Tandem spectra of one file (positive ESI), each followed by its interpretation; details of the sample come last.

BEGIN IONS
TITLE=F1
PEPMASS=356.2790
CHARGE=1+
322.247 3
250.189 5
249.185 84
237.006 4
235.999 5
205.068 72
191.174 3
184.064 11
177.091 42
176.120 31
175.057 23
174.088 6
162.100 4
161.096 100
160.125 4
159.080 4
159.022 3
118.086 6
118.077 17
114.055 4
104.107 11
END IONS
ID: Tentatively 1,4-bis(2-tert-butylperoxypropan-2-yl)benzene, CC(C)(C)OOC(C)(C)c1ccc(C(C)(C)OOC(C)(C)C)cc1 (C20H34O4, [M+NH4]+). This scan alone may not settle the call. Confidence 0.51. tR 85 s.
Chance of each structure for C20H34O4 [M+NH4]+: 1,4-bis(2-tert-butylperoxypropan-2-yl)benzene, CC(C)(C)OOC(C)(C)c1ccc(C(C)(C)OOC(C)(C)C)cc1 0.51; other 0.49
Peaks: 118.077: C9H10+•; 159.080: C11H11O+; 161.096: C11H13O+; 176.120: C12H16O+•; 177.091: C11H13O2+

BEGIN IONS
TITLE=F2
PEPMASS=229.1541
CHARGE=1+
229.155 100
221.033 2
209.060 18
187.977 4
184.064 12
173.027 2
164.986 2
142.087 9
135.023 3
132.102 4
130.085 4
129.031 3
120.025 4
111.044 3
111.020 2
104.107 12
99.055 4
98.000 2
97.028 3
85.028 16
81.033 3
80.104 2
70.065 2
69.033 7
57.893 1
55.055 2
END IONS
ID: Best ion formula, uncertain: C11H21N2O3+. The call may need more than this one scan. Confidence 0.63. tR 85 s.
Peaks: 55.055: C4H7+; 69.033: C4H5O+; 70.065: C4H8N+; 81.033: C5H5O+; 85.028: C4H5O2+; 97.028: C5H5O2+; 99.055: C4H7N2O+; 104.107: C5H14NO+; 111.044: C6H7O2+; 130.085: C6H12NO2+ (C5H9NO lost); 132.102: C6H14NO2+ (C5H7NO lost); 142.087: C7H12NO2+ (C4H9NO lost); 229.155: C11H21N2O3+ precursor

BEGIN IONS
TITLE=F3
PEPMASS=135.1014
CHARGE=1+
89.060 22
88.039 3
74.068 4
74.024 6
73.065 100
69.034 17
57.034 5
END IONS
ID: [M+H]+ of C6H14O3, probably 2-(2-Ethoxyethoxy)ethanol, CCOCCOCCO. Class: Organooxygen compounds. Confidence 0.77. tR 86 s.
Chance of each structure for C6H14O3 [M+H]+: 2-(2-Ethoxyethoxy)ethanol, CCOCCOCCO 0.77; other 0.23
Peaks: 57.034: C3H5O+ (C3H10O2 lost); 69.034: C4H5O+ (C2H10O2 lost); 73.065: C4H9O+ from *CCOCC; 89.060: C4H9O2+ (C2H6O lost)

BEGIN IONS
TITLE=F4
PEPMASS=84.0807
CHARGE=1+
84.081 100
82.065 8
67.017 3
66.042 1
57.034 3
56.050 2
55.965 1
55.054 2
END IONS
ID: Likely formula C5H9N ([M+H]+, ion C5H10N+). tR 90 s.

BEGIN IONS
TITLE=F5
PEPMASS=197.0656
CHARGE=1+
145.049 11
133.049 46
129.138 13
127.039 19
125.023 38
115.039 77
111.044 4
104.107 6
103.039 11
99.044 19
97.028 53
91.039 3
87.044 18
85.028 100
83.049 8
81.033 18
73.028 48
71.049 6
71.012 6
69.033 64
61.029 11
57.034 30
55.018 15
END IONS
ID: [M+H]+ of C6H12O7; probably Gluconic acid, O=C(O)C(O)C(O)C(O)C(O)CO or a near isomer. Class: Organooxygen compounds. Confidence 0.81. tR 87 s.
Chance of each structure for C6H12O7 [M+H]+: Gluconic acid, O=C(O)C(O)C(O)C(O)C(O)CO 0.81; other 0.19
Peaks: 55.018: C3H3O+; 57.034: C3H5O+; 61.029: C2H5O2+; 69.033: C4H5O+; 71.012: C3H3O2+; 71.049: C4H7O+; 73.028: C3H5O2+; 81.033: C5H5O+; 83.049: C5H7O+; 85.028: C4H5O2+; 87.044: C4H7O2+; 97.028: C5H5O2+; 99.044: C5H7O2+ (CH6O5 lost); 103.039: C4H7O3+ (C2H6O4 lost); 115.039: C5H7O3+ (CH6O4 lost); 125.023: C6H5O3+ (H8O4 lost); 133.049: C5H9O4+ (CH2O2 + H2O lost)

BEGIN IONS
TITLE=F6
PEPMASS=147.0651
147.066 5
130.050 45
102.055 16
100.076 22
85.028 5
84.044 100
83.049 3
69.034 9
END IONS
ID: Likely formula C6H10O4 ([M+H]+, ion C6H11O4+). Some main peaks are unassigned, so the spectrum may be mixed. tR 91 s.

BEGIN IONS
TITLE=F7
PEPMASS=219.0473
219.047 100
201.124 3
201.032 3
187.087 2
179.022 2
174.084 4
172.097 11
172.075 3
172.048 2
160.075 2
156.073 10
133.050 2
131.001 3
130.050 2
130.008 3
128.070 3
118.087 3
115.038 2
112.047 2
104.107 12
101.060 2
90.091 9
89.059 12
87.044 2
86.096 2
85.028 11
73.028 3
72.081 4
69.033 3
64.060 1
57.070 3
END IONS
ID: Low-mass fragments fit 115.038 C5H7O3+, 89.059 C4H9O2+, 87.044 C4H7O2+, 73.028 C3H5O2+. Commonly read as 89.059 (polyethylene glycol unit), though other structures fit. No formula scored well. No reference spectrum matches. tR 85 s.

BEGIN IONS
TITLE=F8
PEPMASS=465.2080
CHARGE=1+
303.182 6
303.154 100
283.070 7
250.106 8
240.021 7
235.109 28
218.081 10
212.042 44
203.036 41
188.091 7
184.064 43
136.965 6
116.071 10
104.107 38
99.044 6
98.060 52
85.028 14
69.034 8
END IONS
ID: Likely formula C19H32N2O11 ([M+H]+, ion C19H33N2O11+). This scan alone may not settle the call. Confidence 0.86. tR 85 s.
Chance of each structure for C19H32N2O11 [M+H]+: COC1=C(NC(CCC(N)=O)COC2OC(CO)C(O)C(O)C2O)CC(O)(CO)CC1=O 0.21; COC1=C(NC(CCC(N)=O)COC2C(CO)OC(O)C(O)C2O)CC(O)(CO)CC1=O 0.11; other 0.68
Peaks: 69.034: C4H5O+; 85.028: C4H5O2+; 98.060: C5H8NO+; 99.044: C5H7O2+; 104.107: C5H14NO+; 116.071: C5H10NO2+; 184.064: C11H8N2O+•; 188.091: C8H14NO4+; 212.042: C8H8N2O5+•; 218.081: C12H12NO3+; 250.106: C13H16NO4+; 303.154: C13H23N2O6+

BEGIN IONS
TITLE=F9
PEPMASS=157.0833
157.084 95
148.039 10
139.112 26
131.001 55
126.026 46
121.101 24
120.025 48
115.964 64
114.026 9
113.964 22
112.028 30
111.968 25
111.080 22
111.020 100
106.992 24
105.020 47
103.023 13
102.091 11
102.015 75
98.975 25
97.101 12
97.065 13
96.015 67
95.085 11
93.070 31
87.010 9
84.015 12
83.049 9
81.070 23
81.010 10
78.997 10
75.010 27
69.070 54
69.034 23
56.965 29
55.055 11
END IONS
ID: Best ion formula, uncertain: C6H14NaO3+. This scan alone may not settle the call. Some main peaks are unassigned, so the spectrum may be mixed. tR 88 s.

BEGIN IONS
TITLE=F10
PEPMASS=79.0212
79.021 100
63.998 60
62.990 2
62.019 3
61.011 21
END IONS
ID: Best structure, with high confidence: Dimethyl sulfoxide, C[S+](C)[O-] (C2H6OS, [M+H]+). Confidence 0.90. tR 89 s.
Chance of each structure for C2H6OS [M+H]+: Dimethyl sulfoxide, C[S+](C)[O-] 0.90; other 0.10
Peaks: 61.011: C2H5S+ (H2O lost); 62.990: CH3OS+ (CH4 lost); 79.021: C2H7OS+ precursor

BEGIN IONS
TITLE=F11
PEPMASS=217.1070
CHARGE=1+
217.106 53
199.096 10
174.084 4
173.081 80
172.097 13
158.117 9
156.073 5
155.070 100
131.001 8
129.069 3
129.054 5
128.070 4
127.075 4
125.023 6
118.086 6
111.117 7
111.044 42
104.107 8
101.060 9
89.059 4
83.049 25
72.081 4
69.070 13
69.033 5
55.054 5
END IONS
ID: Tentatively Lactone G (AA-DEG), O=C1CCCCC(=O)OCCOCCO1 (C10H16O5, [M+H]+). Confidence 0.60. tR 91 s.
Chance of each structure for C10H16O5 [M+H]+: Lactone G (AA-DEG), O=C1CCCCC(=O)OCCOCCO1 0.60; other 0.40
Peaks: 55.054: C4H7+; 69.033: C4H5O+; 69.070: C5H9+; 83.049: C5H7O+; 89.059: C4H9O2+; 101.060: C5H9O2+; 111.044: C6H7O2+; 111.117: C8H15+; 127.075: C7H11O2+ (C3H6O3 lost); 129.054: C6H9O3+ (C4H8O2 lost); 155.070: C8H11O3+ (C2H6O2 lost); 173.081: C8H13O4+ (C2H4O lost); 199.096: C10H15O4+ (H2O lost); 217.106: C10H17O5+ precursor

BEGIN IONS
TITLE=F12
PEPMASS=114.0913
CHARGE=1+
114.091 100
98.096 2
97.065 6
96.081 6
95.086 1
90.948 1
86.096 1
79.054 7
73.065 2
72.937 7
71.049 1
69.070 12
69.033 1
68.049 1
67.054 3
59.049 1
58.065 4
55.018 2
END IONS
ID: Likely formula C6H11NO ([M+H]+, ion C6H12NO+). Confidence 0.78. tR 89 s.
Chance of each structure for C6H11NO [M+H]+: Caprolactam, OC1=NCCCCC1 0.28; oxepan-2-imine, N=C1CCCCCO1 0.05; other 0.67
Peaks: 55.018: C3H3O+ (C3H9N lost); 58.065: C3H8N+ (C3H4O lost); 59.049: C3H7O+ (C3H5N lost); 67.054: C5H7+ (CH5NO lost); 68.049: C4H6N+ (C2H6O lost); 69.033: C4H5O+ (C2H7N lost); 69.070: C5H9+ (CH3NO lost); 71.049: C4H7O+ (C2H5N lost); 73.065: C4H9O+ (C2H3N lost); 79.054: C6H7+ (H2O + NH3 lost); 86.096: C5H12N+ (CO lost); 96.081: C6H10N+ (H2O lost); 97.065: C6H9O+ (NH3 lost); 114.091: C6H12NO+ precursor

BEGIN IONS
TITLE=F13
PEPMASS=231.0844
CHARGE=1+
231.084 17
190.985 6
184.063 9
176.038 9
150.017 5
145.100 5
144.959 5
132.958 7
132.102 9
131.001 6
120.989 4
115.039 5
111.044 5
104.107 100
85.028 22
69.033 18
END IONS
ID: The ion is C8H16NaO6+. Another ion of the same compound would help confirm this. Some main peaks are unassigned, so the spectrum may be mixed. tR 90 s.

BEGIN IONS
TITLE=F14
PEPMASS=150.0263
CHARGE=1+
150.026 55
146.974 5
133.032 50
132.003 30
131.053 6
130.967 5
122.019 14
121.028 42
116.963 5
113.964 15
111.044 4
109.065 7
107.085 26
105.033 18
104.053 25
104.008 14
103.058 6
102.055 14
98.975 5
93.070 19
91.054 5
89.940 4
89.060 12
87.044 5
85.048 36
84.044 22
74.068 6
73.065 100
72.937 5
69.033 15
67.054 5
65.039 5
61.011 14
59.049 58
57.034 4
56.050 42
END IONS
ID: No formula scored well. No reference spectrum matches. tR 90 s.

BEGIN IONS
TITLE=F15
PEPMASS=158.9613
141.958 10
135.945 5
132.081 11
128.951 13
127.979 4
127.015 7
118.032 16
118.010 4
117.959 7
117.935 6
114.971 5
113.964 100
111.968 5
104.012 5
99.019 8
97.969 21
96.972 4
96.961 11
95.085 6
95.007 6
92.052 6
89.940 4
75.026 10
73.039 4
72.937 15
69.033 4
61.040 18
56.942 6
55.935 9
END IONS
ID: Likely inorganic or metal-containing ion. Confidence 0.80. tR 91 s.

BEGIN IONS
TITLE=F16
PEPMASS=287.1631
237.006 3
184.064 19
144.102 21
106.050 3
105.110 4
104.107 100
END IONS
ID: Low-mass fragments fit 104.107 C5H14NO+. Commonly read as 104.107 (choline), though other structures fit. No formula scored well. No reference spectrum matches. tR 84 s.

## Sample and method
Organisms in the study include: Aspergillaceae sp., Meruliaceae sp.
Acquired on: Q Exactive Plus
Method: reverse phase LC-MS/MS, Q Exactive Plus
Material: surface swab of wetted wood coupon (microbial growth)
Extract: ethanol swab extract
Project: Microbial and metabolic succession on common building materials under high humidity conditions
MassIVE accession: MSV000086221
